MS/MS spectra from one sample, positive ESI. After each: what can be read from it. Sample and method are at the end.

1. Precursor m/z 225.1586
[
- 95.0600/107 "C5H7N2+"
- 96.0679/261
- 109.0753/140 "C6H9N2+"
- 110.0825/53
- 123.0903/37
- 179.1542/359 "C11H19N2+"
- 180.1584/33
- 207.1492/999 "C12H19N2O+"
- 208.1528/75
- 225.1596/246 "C12H21N2O2+ precursor"
]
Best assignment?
[M+H]+ of C12H20N2O2; best candidate, uncertain: 8-(1-methylimidazol-2-yl)octanoic acid, Cn1ccnc1CCCCCCCC(=O)O. Class: Fatty Acyls. Confidence 0.50. Eluted at 163 s.
Chance of each structure for C12H20N2O2 [M+H]+: 8-(1-methylimidazol-2-yl)octanoic acid, Cn1ccnc1CCCCCCCC(=O)O, p=0.50; other, p=0.50

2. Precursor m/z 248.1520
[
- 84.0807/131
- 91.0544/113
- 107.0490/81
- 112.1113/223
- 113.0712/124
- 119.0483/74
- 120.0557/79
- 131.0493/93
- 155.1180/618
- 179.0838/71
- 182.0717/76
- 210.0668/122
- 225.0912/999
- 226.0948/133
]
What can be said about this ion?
Ion formula probably C11H22NO5+. This scan alone may not settle the call. Much of the strong signal is not assigned to this ion. Eluted at 168 s.

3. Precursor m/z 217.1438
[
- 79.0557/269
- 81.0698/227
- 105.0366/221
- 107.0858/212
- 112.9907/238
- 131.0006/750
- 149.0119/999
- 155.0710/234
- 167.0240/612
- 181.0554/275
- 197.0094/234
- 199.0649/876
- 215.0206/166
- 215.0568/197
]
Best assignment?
Ion formula probably C11H21O4+. Much of the strong signal is not assigned to this ion. Eluted at 183 s.

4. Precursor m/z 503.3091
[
- 89.0601/919 "C4H9O2+ (*CCOCCO)"
- 133.0866/999 "C6H13O3+ (*CCOCCOCCO)"
- 134.0898/132
- 137.0606/142 "C8H9O2+"
- 177.1135/281 "C8H17O4+ (*CCOCCOCCOCCO)"
- 235.1456/132 "C18H19+"
- 236.1290/566
- 251.1273/125 "C14H19O4+"
- 261.1094/202 "C15H17O4+"
- 265.1049/131 "C14H17O5+"
- 265.1409/173 "C15H21O4+"
- 267.1605/136 "C15H23O4+"
- 291.1252/250
- 307.2023/129
]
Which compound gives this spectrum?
Likely undecaethylene glycol, OCCOCCOCCOCCOCCOCCOCCOCCOCCOCCOCCO (C22H46O12, [M+H]+). Class: Organooxygen compounds. Confidence 0.83. Eluted at 192 s.
Chance of each structure for C22H46O12 [M+H]+: undecaethylene glycol, OCCOCCOCCOCCOCCOCCOCCOCCOCCOCCOCCO, p=0.83; other, p=0.17

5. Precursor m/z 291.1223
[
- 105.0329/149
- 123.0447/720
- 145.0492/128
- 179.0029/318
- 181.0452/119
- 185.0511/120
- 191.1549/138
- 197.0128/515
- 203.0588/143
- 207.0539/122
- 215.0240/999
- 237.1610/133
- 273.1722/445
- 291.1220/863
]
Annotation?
Ion formula probably C16H19O5+. May be an in-source fragment. Much of the strong signal is not assigned to this ion. Eluted at 189 s.

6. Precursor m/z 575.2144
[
- 167.0714/20 "C9H11O3+"
- 249.1138/201 "C14H17O4+"
- 250.1173/52
- 251.1197/25
- 337.1080/21
- 363.1307/26
- 365.1375/19 "C20H22NaO5+"
- 440.1624/18
- 443.1706/15
- 477.1477/23
- 495.1579/101
- 496.1607/26
- 572.3259/39
- 575.2141/999 "C27H36NaO12+ precursor"
]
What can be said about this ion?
Likely Lyoniside, COc1cc(C2c3c(cc(OC)c(O)c3OC)CC(CO)C2COC2OCC(O)C(O)C2O)cc(OC)c1O or a close isomer (C27H36O12, [M+Na]+). Confidence 0.79. Eluted at 196 s.
Chance of each structure for C27H36O12 [M+Na]+: Lyoniside, COc1cc(C2c3c(cc(OC)c(O)c3OC)CC(CO)C2COC2OCC(O)C(O)C2O)cc(OC)c1O, p=0.25; COc1cc(C2c3c(cc(OC)c(OC4OCC(O)C(O)C4O)c3OC)CC(CO)C2CO)cc(OC)c1O, p=0.05; other, p=0.70

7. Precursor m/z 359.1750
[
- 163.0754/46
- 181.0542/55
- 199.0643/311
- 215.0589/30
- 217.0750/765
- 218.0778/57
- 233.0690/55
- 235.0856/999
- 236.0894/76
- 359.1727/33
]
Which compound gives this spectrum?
Tentative formulas, best first: C15H27N4O4S+ (score 0.09, explains 98%). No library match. Eluted at 183 s.

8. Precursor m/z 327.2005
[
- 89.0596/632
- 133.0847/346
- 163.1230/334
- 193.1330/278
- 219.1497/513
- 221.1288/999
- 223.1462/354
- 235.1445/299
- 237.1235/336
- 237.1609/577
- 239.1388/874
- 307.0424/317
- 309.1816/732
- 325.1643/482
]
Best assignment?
By mass alone: 89.0596 C4H9O2+. Commonly read as 89.0596 (polyethylene glycol unit), though other structures fit. No confident formula. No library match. Eluted at 154 s.

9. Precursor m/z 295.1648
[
- 177.1380/149 "C11H17N2+"
- 197.0123/68
- 205.1333/164 "C12H17N2O+"
- 207.1484/143 "C12H19N2O+"
- 215.0213/80
- 221.1652/221 "C13H21N2O+"
- 231.1501/251 "C14H19N2O+"
- 247.1442/78 "C14H19N2O2+"
- 249.1595/654 "C14H21N2O2+"
- 259.1447/157 "C15H19N2O2+"
- 277.1552/999 "C15H21N2O3+"
- 278.1574/138
- 279.1706/198
- 295.1652/575 "C15H23N2O4+ precursor"
]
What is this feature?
C15H23N2O4+; most likely C15H22N2O4 as [M+H]+. No structure assigned. This scan alone may not settle the call. Confidence 0.73. Eluted at 166 s.

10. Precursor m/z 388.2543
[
- 89.0595/924 "C4H9O2+ (*CCOCCO)"
- 107.0677/38
- 133.0855/999 "C6H13O3+ (*CCOCCOCCO)"
- 134.0894/57
- 177.1118/330 "C8H17O4+ (*CCOCCOCCOCCO)"
- 178.1118/35
- 221.1381/53
- 283.1756/48 "C12H27O7+ (*OCCOCCOCCOCCOCCOCCO)"
- 327.2016/52 "C14H31O8+ (*OCCOCCOCCOCCOCCOCCOCCO)"
- 371.2268/159 "C16H35O9+"
- 386.2254/31
]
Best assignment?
Likely Octaethylene glycol, OCCOCCOCCOCCOCCOCCOCCOCCO (C16H34O9, [M+NH4]+). Class: Organooxygen compounds. Confidence 0.89. Eluted at 168 s.
Chance of each structure for C16H34O9 [M+NH4]+: Octaethylene glycol, OCCOCCOCCOCCOCCOCCOCCOCCO, p=0.89; other, p=0.11

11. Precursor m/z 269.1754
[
- 95.0856/359 "C7H11+"
- 107.0845/427 "C8H11+"
- 131.0862/376 "C10H11+"
- 133.1001/731 "C10H13+"
- 135.0797/378 "C9H11O+"
- 147.1161/370 "C11H15+"
- 173.1324/474 "C13H17+"
- 179.1068/511 "C11H15O2+"
- 191.1438/359 "C13H19O+"
- 217.0744/668
- 233.1613/556
- 251.1755/999
- 267.1204/519
- 267.1593/586
]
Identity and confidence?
The ion is C15H25O4+. This scan alone may not settle the call. Confidence 0.97. Eluted at 159 s.
Chance of each structure for C15H24O4 [M+H]+: CC1CCC2C(C)COC3OC4(C)CCC1C32OO4, p=0.07; Deoxydihydro-artemisinin, CC1CCC2C(C)C(O)OC3OC4(C)CCC1C32O4, p=0.05; CC1CCC2C(C)(C)OC3OC4(C)CCC1C32OO4, p=0.03; other, p=0.85

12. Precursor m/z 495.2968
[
- 100.0757/37 "C5H10NO+"
- 112.1118/68 "C7H14N+"
- 129.1380/44 "C7H17N2+"
- 155.1177/109 "C8H15N2O+"
- 225.0909/79 "C15H13O2+"
- 253.0858/35 "C16H13O3+"
- 350.1751/50 "C22H24NO3+"
- 421.2128/113 "C25H29N2O4+"
- 452.2550/85 "C26H34N3O4+"
- 466.2706/279 "C27H36N3O4+"
- 467.2732/99
- 478.2702/118 "C28H36N3O4+"
- 479.2727/42
- 495.2970/999 "C28H39N4O4+ precursor"
]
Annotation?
C28H39N4O4+; most likely C28H38N4O4 as [M+H]+. No structure assigned. Confidence 0.76. Eluted at 168 s.
Chance of each structure for C28H38N4O4 [M+H]+: O=C1CC2NCCCNCCCCN(CCCN1)C(=O)CCc1ccc(O)c(c1)Oc1ccc2cc1 (in silico), p=0.17; other, p=0.83

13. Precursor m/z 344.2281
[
- 89.0598/999 "C4H9O2+ (*CCOCCO)"
- 105.0329/265 "C7H5O+"
- 107.0488/84 "C7H7O+"
- 133.0856/815 "C6H13O3+ (*CCOCCOCCO)"
- 153.0529/80 "C8H9O3+"
- 154.0610/71
- 163.0756/237 "C10H11O2+"
- 177.1127/226 "C8H17O4+ (*CCOCCOCCOCCO)"
- 185.0818/154 "C9H13O4+"
- 241.0386/92
- 246.0425/58
- 263.0164/70
- 305.0250/75
- 327.2027/133 "C14H31O8+"
]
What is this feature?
Likely heptaethylene glycol, OCCOCCOCCOCCOCCOCCOCCO (C14H30O8, [M+NH4]+). Confidence 0.71. Eluted at 153 s.
Chance of each structure for C14H30O8 [M+NH4]+: heptaethylene glycol, OCCOCCOCCOCCOCCOCCOCCO, p=0.71; other, p=0.29

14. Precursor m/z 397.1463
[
- 149.0588/199
- 167.0717/199 "C9H11O3+"
- 179.0015/99
- 185.0782/166 "C7H14NaO4+"
- 197.0089/76 "C8H5O6+"
- 215.0234/140
- 219.0518/80 "C8H11O7+"
- 234.0868/301
- 235.0915/223
- 235.1444/81
- 239.0889/111
- 337.1003/91
- 395.2245/89
- 397.1474/999 "C17H26NaO9+ precursor"
]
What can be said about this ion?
C17H26NaO9+; most likely C17H26O9 as [M+Na]+. No structure assigned. This scan alone may not settle the call. Confidence 0.92. Eluted at 147 s.
Chance of each structure for C17H26O9 [M+Na]+: Dihydrosyringin, COc1cc(CCCO)cc(OC)c1OC1OC(CO)C(O)C(O)C1O, p=0.17; other, p=0.83

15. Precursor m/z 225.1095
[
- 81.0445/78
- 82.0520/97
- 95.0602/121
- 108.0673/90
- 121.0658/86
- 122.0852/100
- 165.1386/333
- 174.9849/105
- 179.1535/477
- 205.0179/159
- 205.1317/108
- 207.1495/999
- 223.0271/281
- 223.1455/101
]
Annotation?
Ion formula probably C10H18NaO4+. Much of the strong signal is not assigned to this ion. Eluted at 173 s.

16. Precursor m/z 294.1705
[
- 199.0649/133
- 206.1518/113
- 215.0223/139
- 217.0746/292
- 230.1532/125 "C15H20NO+"
- 234.1490/755 "C14H20NO2+"
- 235.0862/303
- 235.1542/145
- 258.1505/113 "C16H20NO2+"
- 276.1602/464 "C16H22NO3+"
- 277.1534/109
- 277.1881/110
- 292.1892/153
- 294.1712/999 "C16H24NO4+ precursor"
]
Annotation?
Ion formula probably C16H24NO4+. Confidence 0.61. Eluted at 183 s.

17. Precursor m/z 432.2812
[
- 87.0444/43 "C4H7O2+"
- 89.0595/806 "C4H9O2+ (*CCOCCO)"
- 90.0627/39
- 133.0858/999 "C6H13O3+ (*CCOCCOCCO)"
- 134.0894/96
- 177.1122/342 "C8H17O4+ (*CCOCCOCCOCCO)"
- 221.1381/57 "C10H21O5+ (*CCOCCOCCOCCOCCO)"
- 231.0542/71
- 249.0644/88
- 371.2281/35
- 415.2542/159 "C18H39O10+"
- 416.2565/42
]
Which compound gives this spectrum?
Likely Nonaethylene glycol, OCCOCCOCCOCCOCCOCCOCCOCCOCCO (C18H38O10, [M+NH4]+). Class: Organooxygen compounds. Confidence 0.87. Eluted at 177 s.
Chance of each structure for C18H38O10 [M+NH4]+: Nonaethylene glycol, OCCOCCOCCOCCOCCOCCOCCOCCOCCO, p=0.87; other, p=0.13

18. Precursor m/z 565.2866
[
- 182.0831/16
- 251.1259/22
- 267.1576/63
- 291.1228/55
- 295.1517/25
- 323.1491/151
- 324.1492/23
- 325.2002/19 "C16H30NaO5+"
- 337.1073/183 "C11H22NaO10+"
- 338.1095/39
- 365.1403/20
- 366.2278/15
- 563.1776/37
- 565.2858/999 "C24H46NaO13+ precursor"
]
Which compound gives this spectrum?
C24H46NaO13+; most likely C24H46O13 as [M+Na]+. No structure assigned. Another ion of the same compound would help confirm this. Confidence 0.85. Eluted at 191 s.

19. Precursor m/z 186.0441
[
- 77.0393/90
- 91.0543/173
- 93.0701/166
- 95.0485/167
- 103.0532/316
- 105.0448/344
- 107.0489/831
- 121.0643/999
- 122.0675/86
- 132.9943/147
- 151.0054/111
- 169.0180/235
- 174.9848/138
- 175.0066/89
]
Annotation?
Precursor loses NH3 to 169.0180. Tentative formulas, best first: C8H9KN3+ (score 0.57, explains 67%). Top candidate: [M+K]+ of C8H9N3. Under C8H9KN3+: assigned ions: 169.0180 C8H6KN2+, 105.0448 C6H5N2+, 93.0701 C7H9+, 91.0543 C7H7+, 77.0393 C6H5+. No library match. Eluted at 174 s.

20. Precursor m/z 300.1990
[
- 81.0695/214 "C6H9+"
- 84.0800/234
- 99.0432/266 "C5H7O2+"
- 123.1162/503 "C9H15+"
- 143.0947/485
- 145.0487/594 "C6H9O4+"
- 159.0652/693 "C7H11O4+"
- 202.1081/999 "C9H16NO4+"
- 216.1228/795 "C10H18NO4+"
- 223.0279/225
- 233.1640/223
- 245.1508/329
- 263.1741/544
- 281.1853/331
]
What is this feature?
Ion formula probably C12H30NO7+. This spectrum alone may not be enough to confirm it. Confidence 0.54. Eluted at 171 s.

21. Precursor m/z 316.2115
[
- 81.0700/102 "C6H9+"
- 84.0801/59 "C5H10N+"
- 95.0852/46 "C7H11+"
- 102.0908/999 "C5H12NO+"
- 103.0936/55
- 105.0328/235 "C7H5O+"
- 115.0392/124 "C5H7O3+"
- 123.1161/295 "C9H15+"
- 124.1188/33
- 128.1067/111 "C7H14NO+"
- 149.0592/582 "C9H9O2+"
- 150.0626/61
- 177.1371/64
- 316.2112/208 "C16H30NO5+ precursor"
]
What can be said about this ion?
C16H30NO5+; most likely C16H29NO5 as [M+H]+. No structure assigned. Confidence 0.89. Eluted at 137 s.
Chance of each structure for C16H29NO5 [M+H]+: COC(=O)CCC(=O)OCCN1C(C)(C)CC(O)CC1(C)C, p=0.21; COC(=O)CCC(=O)OC1CC(C)(C)N(CCO)C(C)(C)C1 (in silico), p=0.06; other, p=0.73

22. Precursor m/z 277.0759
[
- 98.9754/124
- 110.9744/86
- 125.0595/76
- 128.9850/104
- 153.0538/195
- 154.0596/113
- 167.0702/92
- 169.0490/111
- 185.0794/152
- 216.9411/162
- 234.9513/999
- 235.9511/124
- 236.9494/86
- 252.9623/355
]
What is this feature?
The ion is C12H13N4O2S+. This scan alone may not settle the call. Much of the strong signal is not assigned to this ion. Eluted at 144 s.

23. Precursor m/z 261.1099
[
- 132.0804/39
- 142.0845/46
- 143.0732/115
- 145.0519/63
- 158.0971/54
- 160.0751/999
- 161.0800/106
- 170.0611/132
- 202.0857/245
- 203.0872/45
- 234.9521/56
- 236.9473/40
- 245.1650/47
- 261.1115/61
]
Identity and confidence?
Ion formula probably C15H17O4+. This scan alone may not settle the call. Confidence 0.59. Eluted at 167 s.

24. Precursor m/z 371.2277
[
- 87.0451/117 "C4H7O2+"
- 89.0592/999 "C4H9O2+"
- 121.0639/177 "C8H9O+"
- 133.0862/801 "C6H13O3+"
- 137.0612/93 "C8H9O2+"
- 161.0955/84 "C11H13O+"
- 177.1113/274 "C8H17O4+"
- 193.1321/114
- 333.2171/108
- 351.1906/104
- 353.2037/98
- 354.8888/138
- 369.1951/307
- 369.2406/108
]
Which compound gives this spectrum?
Ion formula probably C16H35O9+. Confidence 0.56. Eluted at 169 s.

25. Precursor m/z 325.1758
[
- 83.0857/382 "C6H11+"
- 126.0909/843 "C7H12NO+"
- 136.0761/999 "C8H10NO+"
- 137.0608/396 "C8H9O2+"
- 164.0709/333 "C9H10NO2+"
- 165.0556/300 "C9H9O3+"
- 167.0706/166 "C9H11O3+"
- 182.0825/695 "C9H12NO3+"
- 202.1071/131 "C9H16NO4+"
- 305.1375/327
- 305.1838/124
- 307.2045/188
- 323.1479/904
- 323.1946/341
]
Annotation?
Ion formula probably C16H25N2O5+. This spectrum alone may not be enough to confirm it. Confidence 0.67. Eluted at 194 s.

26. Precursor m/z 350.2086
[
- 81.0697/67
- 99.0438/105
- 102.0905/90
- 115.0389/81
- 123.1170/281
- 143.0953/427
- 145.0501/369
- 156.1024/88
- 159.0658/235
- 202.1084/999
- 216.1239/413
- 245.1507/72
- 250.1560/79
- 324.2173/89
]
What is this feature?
Tentative formulas, best first: C18H28N3O4+ (score 0.58, explains 90%). Top candidate: [M+H]+ of C18H27N3O4. Under C18H28N3O4+: fragment formulas: 250.1560 C13H20N3O2+, 245.1507 C11H21N2O4+, 216.1239 C10H18NO4+, 202.1084 C9H16NO4+, 159.0658 C7H11O4+, 156.1024 C8H14NO2+, 145.0501 C6H9O4+, 123.1170 C9H15+, 115.0389 C5H7O3+, 102.0905 C5H12NO+, 99.0438 C5H7O2+, 81.0697 C6H9+. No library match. Eluted at 189 s.

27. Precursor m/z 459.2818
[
- 89.0598/999 "C4H9O2+ (*CCOCCO)"
- 133.0855/679 "C6H13O3+ (*CCOCCOCCO)"
- 177.1134/215 "C8H17O4+ (*CCOCCOCCOCCO)"
- 181.0501/88 "C9H9O4+"
- 227.1261/230 "C12H19O4+"
- 233.0776/140
- 249.1151/102 "C14H17O4+"
- 251.1257/83 "C14H19O4+"
- 253.1044/270
- 253.1414/265
- 255.1246/101
- 457.2147/82
- 457.2538/89
- 457.2852/83
]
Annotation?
Likely decaethylene glycol, OCCOCCOCCOCCOCCOCCOCCOCCOCCOCCO (C20H42O11, [M+H]+). Confidence 0.83. Eluted at 186 s.
Chance of each structure for C20H42O11 [M+H]+: decaethylene glycol, OCCOCCOCCOCCOCCOCCOCCOCCOCCOCCO, p=0.83; other, p=0.17

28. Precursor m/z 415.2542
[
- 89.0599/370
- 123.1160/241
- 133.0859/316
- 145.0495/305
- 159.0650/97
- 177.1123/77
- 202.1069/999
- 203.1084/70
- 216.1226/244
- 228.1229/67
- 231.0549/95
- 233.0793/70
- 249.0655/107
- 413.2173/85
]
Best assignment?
Ion formula probably C18H39O10+. Much of the strong signal is not assigned to this ion. Eluted at 178 s.

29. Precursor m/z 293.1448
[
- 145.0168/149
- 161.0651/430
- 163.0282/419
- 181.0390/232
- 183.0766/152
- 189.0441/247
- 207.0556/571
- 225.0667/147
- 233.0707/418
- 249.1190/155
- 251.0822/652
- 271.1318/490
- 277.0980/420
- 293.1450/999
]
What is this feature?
Likely calcium adduct ion: CaC15H25O3+. Confidence 0.55. Eluted at 197 s.

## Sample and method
Species: Homo sapiens
MS platform: impact
Study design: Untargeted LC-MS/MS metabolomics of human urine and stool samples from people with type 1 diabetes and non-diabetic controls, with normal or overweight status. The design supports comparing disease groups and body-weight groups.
Material: Urine
Method: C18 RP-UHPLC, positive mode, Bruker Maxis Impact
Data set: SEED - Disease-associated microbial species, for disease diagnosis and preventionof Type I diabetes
